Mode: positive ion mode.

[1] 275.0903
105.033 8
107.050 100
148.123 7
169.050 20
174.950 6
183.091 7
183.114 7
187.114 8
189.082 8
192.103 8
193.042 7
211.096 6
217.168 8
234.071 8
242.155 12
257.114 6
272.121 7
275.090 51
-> [M+H]+ of C15H14O5; a weak lead is phloretin, O=C(CCc1ccc(O)cc1)c1c(O)cc(O)cc1O or something close to it. RT = 3.0 min.
Assigned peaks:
275.090: C15H15O5+ (precursor)
169.050: C8H9O4+
107.050: C7H7O+
105.033: C7H5O+
Ranked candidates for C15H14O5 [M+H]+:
0.35 phloretin, O=C(CCc1ccc(O)cc1)c1c(O)cc(O)cc1O
0.65 not listed

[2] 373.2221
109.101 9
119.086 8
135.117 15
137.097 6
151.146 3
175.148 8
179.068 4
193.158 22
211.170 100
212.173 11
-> Composition C19H33O7+; not identified further. A better scan would help confirm this. RT = 3.0 min

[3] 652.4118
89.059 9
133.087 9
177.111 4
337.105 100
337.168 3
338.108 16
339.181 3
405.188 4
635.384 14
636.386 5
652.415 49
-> Tentative composition C28H62NO15+. RT = 2.9 min

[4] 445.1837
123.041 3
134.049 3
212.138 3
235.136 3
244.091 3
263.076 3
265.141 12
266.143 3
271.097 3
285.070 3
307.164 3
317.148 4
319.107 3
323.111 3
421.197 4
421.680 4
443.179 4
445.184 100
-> Tentative composition C22H30NaO8+. A better scan would help confirm this. RT = 3.0 min

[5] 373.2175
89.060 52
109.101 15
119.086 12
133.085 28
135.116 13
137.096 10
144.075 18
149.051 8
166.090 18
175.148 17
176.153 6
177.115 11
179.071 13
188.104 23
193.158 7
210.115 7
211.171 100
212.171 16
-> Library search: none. No confident formula. By mass alone: 137.096 C9H13O+, 135.116 C10H15+, 119.086 C9H11+, 109.101 C8H13+, 89.060 C4H9O2+. RT = 3.0 min

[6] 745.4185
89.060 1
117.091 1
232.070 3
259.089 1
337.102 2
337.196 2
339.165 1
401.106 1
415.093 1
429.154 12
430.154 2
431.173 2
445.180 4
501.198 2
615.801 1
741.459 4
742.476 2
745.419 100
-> Tentative composition C32H66NaO17+. This ion alone may not settle the call. RT = 3.0 min

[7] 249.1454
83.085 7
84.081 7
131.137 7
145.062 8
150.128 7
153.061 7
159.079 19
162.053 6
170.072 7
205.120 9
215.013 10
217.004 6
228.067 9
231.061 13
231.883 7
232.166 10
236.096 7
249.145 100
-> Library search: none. No confident formula. By mass alone: 84.081 C5H10N+, 83.085 C6H11+. RT = 3.0 min

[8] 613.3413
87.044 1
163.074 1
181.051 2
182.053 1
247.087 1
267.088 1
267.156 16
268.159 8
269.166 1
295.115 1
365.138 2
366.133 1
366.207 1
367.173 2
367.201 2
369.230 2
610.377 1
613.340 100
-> Composition C26H54NaO14+; not identified further. This ion alone may not settle the call. RT = 2.8 min

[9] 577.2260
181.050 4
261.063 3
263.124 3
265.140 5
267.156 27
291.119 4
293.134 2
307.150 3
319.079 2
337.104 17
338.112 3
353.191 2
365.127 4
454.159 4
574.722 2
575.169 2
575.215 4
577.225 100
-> Tentative composition C27H38NaO12+. A better scan would help confirm this. RT = 2.9 min.
Assigned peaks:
577.225: C27H38NaO12+ (precursor)
338.112: C18H19NaO5+•
337.104: C18H18NaO5+
307.150: C15H24NaO5+
293.134: C14H22NaO5+
291.119: C14H20NaO5+
267.156: C13H24NaO4+
265.140: C13H22NaO4+
263.124: C13H20NaO4+
181.050: C9H9O4+

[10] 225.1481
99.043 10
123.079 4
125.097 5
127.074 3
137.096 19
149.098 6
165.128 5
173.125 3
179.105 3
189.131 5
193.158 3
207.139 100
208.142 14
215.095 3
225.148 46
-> Likely formula C13H20O3 ([M+H]+, ion C13H21O3+). RT = 3.0 min

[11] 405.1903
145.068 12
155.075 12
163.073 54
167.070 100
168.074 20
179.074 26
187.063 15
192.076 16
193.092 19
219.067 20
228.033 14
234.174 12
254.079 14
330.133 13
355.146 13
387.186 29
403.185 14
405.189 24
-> Composition C22H29O7+; not identified further. A better scan would help confirm this. Some main peaks are unassigned, so the spectrum may be mixed. RT = 2.9 min

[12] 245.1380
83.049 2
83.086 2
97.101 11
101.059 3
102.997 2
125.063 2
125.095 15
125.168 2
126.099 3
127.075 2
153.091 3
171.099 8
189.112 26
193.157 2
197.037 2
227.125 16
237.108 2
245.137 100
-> Composition C12H21O5+; not identified further. A better scan would help confirm this. RT = 2.9 min

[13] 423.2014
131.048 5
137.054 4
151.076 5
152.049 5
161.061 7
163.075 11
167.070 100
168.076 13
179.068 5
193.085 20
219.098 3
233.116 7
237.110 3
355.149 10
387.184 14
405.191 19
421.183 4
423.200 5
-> [M+H]+ of C22H30O8; best candidate, uncertain: 5,5'-Dimethoxysecoisolariciresinol, COc1cc(CC(CO)C(CO)Cc2cc(OC)c(O)c(OC)c2)cc(OC)c1O. Likely class: Dibenzylbutane lignans. RT = 2.9 min.
Assigned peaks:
423.200: C22H31O8+ (precursor)
405.191: C22H29O7+ (loss of H2O)
233.116: C14H17O3+
193.085: C11H13O3+
167.070: C9H11O3+
163.075: C10H11O2+
151.076: C9H11O2+
131.048: C9H7O+
Ranked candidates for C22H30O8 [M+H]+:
0.56 5,5'-Dimethoxysecoisolariciresinol, COc1cc(CC(CO)C(CO)Cc2cc(OC)c(O)c(OC)c2)cc(OC)c1O
0.44 not listed

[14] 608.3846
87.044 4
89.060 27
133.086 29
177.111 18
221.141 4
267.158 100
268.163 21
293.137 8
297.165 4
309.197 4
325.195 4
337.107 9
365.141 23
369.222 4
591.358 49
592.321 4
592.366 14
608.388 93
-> [M+NH4]+ of C26H54O14, probably HO-PEG13-OH, OCCOCCOCCOCCOCCOCCOCCOCCOCCOCCOCCOCCOCCO. Likely class: Organooxygen compounds. RT = 2.8 min.
Assigned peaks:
608.388: C26H58NO14+ (precursor)
591.358: C26H55O14+ (loss of NH3)
293.137: C16H21O5+
267.158: C15H23O4+
177.111: C8H17O4+ (piece *CCOCCOCCOCCO)
133.086: C6H13O3+ (piece *CCOCCOCCO)
89.060: C4H9O2+ (piece *CCOCCO)
87.044: C4H7O2+
Ranked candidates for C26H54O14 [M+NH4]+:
0.79 HO-PEG13-OH, OCCOCCOCCOCCOCCOCCOCCOCCOCCOCCOCCOCCOCCO
0.21 not listed

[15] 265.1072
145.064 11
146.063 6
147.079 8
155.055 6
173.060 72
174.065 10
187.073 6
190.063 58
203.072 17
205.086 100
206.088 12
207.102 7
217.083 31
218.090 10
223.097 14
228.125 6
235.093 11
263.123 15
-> Composition C14H17O5+; not identified further. A better scan would help confirm this. RT = 2.9 min.
Assigned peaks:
223.097: C12H15O4+ (loss of C2H2O)
207.102: C12H15O3+ (loss of C2H2O2)
205.086: C12H13O3+ (loss of C2H4O2)
190.063: C11H10O3+•
173.060: C11H9O2+ (loss of C3H8O3)
145.064: C10H9O+

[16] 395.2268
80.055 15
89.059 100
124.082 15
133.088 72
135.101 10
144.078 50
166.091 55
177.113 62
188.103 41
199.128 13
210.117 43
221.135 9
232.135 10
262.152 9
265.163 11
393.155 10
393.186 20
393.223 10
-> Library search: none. No confident formula. By mass alone: 135.101 C6H15O3+, 89.059 C4H9O2+. RT = 3.1 min

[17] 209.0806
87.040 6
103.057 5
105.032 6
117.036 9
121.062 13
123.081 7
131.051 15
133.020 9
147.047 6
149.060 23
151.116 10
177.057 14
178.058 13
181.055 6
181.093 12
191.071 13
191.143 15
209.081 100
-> [M+H]+ of C11H12O4; best candidate, uncertain: Sinapaldehyde, COc1cc(C=CC=O)cc(OC)c1O. RT = 2.9 min

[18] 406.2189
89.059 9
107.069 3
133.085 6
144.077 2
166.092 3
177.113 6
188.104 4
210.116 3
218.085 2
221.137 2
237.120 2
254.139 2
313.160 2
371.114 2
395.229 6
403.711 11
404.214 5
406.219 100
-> Tentative composition C20H33NNaO6+. This ion alone may not settle the call. RT = 3.1 min

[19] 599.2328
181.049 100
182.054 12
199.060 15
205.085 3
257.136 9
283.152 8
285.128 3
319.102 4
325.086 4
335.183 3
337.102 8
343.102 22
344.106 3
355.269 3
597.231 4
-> Tentative composition C28H39O14+. A better scan would help confirm this. RT = 2.9 min.
Assigned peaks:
343.102: C15H19O9+
319.102: C13H19O9+
199.060: C9H11O5+
181.049: C9H9O4+
Ranked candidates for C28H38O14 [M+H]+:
0.13 ligraminol B, COc1cc(C2OC(c3cc(OC)c(O)c(OC)c3)C(COC3OC(CO)C(O)C(O)C3O)C2CO)cc(OC)c1O
0.07 COc1cc(C2OC(c3cc(OC)c(OC4OC(CO)C(O)C(O)C4O)c(OC)c3)C(CO)C2CO)cc(OC)c1O
0.80 not listed

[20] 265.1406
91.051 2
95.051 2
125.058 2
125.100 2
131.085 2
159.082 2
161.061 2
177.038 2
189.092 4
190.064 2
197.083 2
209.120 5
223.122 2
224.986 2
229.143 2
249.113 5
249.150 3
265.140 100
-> Tentative composition C13H22NaO4+. A better scan would help confirm this. RT = 3.0 min

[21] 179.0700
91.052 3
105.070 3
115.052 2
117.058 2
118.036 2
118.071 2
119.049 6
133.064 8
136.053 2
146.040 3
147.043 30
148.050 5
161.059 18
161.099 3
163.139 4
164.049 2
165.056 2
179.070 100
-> [M+H]+ of C10H10O3; best candidate, uncertain: Coniferyl aldehyde, COc1cc(C=CC=O)ccc1O. A better scan would help confirm this. RT = 2.9 min.
Assigned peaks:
179.070: C10H11O3+ (precursor)
161.059: C10H9O2+ (loss of H2O)
147.043: C9H7O2+ (loss of CH4O)
133.064: C9H9O+ (loss of CH2O2)
119.049: C8H7O+ (loss of C2H4O2)
105.070: C8H9+ (loss of C2H2O3)
Ranked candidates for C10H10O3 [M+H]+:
0.67 Coniferyl aldehyde, COc1cc(C=CC=O)ccc1O
0.04 3-(3-hydroxy-4-methoxyphenyl)prop-2-enal, COc1ccc(C=CC=O)cc1O
0.29 not listed

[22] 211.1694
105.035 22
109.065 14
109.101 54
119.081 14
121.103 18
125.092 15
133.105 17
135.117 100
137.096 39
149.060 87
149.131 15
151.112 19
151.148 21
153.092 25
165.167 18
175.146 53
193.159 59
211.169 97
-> Composition C13H23O2+; not identified further. A better scan would help confirm this. RT = 3.0 min

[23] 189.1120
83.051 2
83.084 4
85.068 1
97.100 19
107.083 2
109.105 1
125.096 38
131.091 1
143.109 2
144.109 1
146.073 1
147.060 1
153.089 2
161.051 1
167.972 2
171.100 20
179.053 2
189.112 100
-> Likely formula C9H16O4 ([M+H]+, ion C9H17O4+). A better scan would help confirm this. RT = 3.0 min.
Assigned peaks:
189.112: C9H17O4+ (precursor)
125.096: C8H13O+ (loss of CH2O2 + H2O)
97.100: C7H13+ (loss of C2H4O4)
83.084: C6H11+
Ranked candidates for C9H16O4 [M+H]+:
0.36 Azelaic acid, O=C(O)CCCCCCCC(=O)O
0.64 not listed

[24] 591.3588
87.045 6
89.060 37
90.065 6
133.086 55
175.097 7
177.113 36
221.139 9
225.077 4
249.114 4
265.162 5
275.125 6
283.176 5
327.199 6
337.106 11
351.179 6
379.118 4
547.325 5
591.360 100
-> [M+H]+ of C26H54O14, probably HO-PEG13-OH, OCCOCCOCCOCCOCCOCCOCCOCCOCCOCCOCCOCCOCCO. A better scan would help confirm this. RT = 2.8 min.
Assigned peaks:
591.360: C26H55O14+ (precursor)
283.176: C12H27O7+ (piece *OCCOCCOCCOCCOCCOCCO)
221.139: C10H21O5+ (piece *CCOCCOCCOCCOCCO)
133.086: C6H13O3+ (piece *CCOCCOCCO)
89.060: C4H9O2+ (piece *CCOCCO)
87.045: C4H7O2+
Ranked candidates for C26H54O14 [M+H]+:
0.78 HO-PEG13-OH, OCCOCCOCCOCCOCCOCCOCCOCCOCCOCCOCCOCCOCCO
0.22 not listed

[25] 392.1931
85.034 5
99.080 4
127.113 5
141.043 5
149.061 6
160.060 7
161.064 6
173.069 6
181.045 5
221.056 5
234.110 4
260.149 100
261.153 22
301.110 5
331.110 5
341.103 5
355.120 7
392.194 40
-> Likely formula C18H25N5O5 ([M+H]+, ion C18H26N5O5+). Likely class: Purine nucleosides. A better scan would help confirm this. RT = 2.8 min.
Assigned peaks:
392.194: C18H26N5O5+ (precursor)
221.056: C10H9N2O4+
160.060: C6H10NO4+
99.080: C6H11O+
Ranked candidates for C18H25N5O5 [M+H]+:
0.17 CCCCCC(O)c1cnc2c3ncn(C4OC(CO)C(O)C4O)c3ncn12 (in silico)
0.10 CCCCCC(O)C#Cc1nc(N)c2ncn(C3OC(CO)C(O)C3O)c2n1
0.73 not listed

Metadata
Species: Homo sapiens
Instrument: maXis
This injection: material: feces
Title: Danone fermentation study
Tags: fecal, fermentation, fermented foods
Accession: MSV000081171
